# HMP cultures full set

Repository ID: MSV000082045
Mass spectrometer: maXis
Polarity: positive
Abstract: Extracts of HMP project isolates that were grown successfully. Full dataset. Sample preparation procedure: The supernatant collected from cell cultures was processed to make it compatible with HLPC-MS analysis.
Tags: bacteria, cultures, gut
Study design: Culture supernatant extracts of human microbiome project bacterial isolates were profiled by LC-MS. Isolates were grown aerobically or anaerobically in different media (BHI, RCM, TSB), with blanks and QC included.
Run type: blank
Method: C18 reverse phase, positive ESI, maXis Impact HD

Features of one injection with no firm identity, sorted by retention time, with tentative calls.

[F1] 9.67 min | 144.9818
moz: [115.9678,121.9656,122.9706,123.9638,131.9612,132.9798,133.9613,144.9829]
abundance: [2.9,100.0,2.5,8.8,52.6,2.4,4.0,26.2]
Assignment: Likely inorganic or metal-containing ion.

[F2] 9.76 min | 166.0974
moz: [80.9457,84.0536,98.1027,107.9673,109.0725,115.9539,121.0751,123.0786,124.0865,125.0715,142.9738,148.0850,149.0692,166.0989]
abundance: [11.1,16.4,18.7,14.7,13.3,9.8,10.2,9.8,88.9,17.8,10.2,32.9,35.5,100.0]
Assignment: Neutral losses: C2H2O to 124.0865, CH3NO to 121.0751. Fragments with one fitting formula: 125.0715 C6H9N2O+. No formula scored well. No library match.

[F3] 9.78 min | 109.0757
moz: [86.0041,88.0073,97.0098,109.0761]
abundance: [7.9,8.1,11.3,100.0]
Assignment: Tentative composition C6H9N2+.

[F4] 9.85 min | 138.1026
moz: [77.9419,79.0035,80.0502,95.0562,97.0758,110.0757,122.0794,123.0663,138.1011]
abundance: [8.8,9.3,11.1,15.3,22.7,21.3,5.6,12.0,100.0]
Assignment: The ion is C7H12N3+.

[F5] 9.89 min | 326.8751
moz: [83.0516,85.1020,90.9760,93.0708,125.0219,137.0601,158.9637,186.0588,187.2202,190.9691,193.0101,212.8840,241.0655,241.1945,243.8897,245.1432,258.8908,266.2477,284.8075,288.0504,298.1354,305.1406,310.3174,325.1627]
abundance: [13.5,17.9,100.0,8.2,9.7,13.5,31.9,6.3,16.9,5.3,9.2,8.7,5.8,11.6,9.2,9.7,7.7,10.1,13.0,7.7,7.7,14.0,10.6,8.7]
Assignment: Reads as salt cluster ion (C2H4O4Cl2F3Na3K+). This scan alone may not settle the call.

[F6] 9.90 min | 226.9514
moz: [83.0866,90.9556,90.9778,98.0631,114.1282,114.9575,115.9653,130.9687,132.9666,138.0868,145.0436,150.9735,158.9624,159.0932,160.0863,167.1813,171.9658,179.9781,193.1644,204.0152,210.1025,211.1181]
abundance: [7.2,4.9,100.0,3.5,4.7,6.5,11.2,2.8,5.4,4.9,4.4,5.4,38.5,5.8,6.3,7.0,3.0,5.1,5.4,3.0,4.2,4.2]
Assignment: Reads as salt cluster ion (C3HO4F3Na3+). This scan alone may not settle the call.

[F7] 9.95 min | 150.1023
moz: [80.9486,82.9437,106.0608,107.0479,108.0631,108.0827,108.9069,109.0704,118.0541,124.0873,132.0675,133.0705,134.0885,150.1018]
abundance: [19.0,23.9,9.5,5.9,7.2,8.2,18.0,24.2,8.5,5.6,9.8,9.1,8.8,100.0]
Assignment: The ion is C8H12N3+. This scan alone may not settle the call.

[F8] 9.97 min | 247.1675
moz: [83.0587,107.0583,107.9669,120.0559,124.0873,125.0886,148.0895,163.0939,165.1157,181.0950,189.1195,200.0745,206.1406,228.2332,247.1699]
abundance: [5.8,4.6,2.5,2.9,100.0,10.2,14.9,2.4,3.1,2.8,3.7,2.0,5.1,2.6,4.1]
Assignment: Tentative composition C12H19N6+. This scan alone may not settle the call.
Peak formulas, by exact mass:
  124.0873 C6H10N3+
  206.1406 C10H16N5+ (C2H3N lost)

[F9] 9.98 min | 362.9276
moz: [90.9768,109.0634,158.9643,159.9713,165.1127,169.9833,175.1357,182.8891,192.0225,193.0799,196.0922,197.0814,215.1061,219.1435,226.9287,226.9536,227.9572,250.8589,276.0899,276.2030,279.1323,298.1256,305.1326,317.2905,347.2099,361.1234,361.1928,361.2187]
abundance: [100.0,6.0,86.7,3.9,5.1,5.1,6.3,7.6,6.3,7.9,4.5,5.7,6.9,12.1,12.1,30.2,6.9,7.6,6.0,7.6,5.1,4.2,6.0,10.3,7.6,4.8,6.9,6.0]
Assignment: Reads as salt cluster ion (C2H9O10SNa6+).

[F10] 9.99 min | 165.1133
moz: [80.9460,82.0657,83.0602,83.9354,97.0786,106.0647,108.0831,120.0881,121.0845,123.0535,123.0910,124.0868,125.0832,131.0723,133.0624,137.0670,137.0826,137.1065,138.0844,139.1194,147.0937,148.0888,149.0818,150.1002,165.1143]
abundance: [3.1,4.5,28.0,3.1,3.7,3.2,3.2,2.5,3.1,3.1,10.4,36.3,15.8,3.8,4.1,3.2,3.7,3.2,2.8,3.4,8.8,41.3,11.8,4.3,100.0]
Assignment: The ion is C8H13N4+. This scan alone may not settle the call.
Peak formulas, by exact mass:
  82.0657 C5H8N+ (C3H5N3 lost)
  83.0602 C4H7N2+ (C4H6N2 lost)
  106.0647 C7H8N+ (CH5N3 lost)
  123.0910 C7H11N2+ (CH2N2 lost)
  124.0868 C6H10N3+ (C2H3N lost)
  133.0624 C7H7N3+•
  137.0826 C6H9N4+ (C2H4 lost)
  149.0818 C7H9N4+ (CH4 lost)
  165.1143 C8H13N4+ (precursor)

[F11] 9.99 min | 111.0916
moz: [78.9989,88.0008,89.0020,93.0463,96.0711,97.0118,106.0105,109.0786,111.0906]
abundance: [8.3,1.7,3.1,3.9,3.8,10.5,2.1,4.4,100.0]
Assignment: Tentative composition C6H11N2+.

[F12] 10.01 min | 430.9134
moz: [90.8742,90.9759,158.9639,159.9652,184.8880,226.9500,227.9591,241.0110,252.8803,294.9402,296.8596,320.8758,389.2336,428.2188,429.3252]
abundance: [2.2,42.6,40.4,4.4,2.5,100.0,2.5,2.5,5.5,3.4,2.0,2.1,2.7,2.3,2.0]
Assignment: Likely inorganic or metal-containing ion.
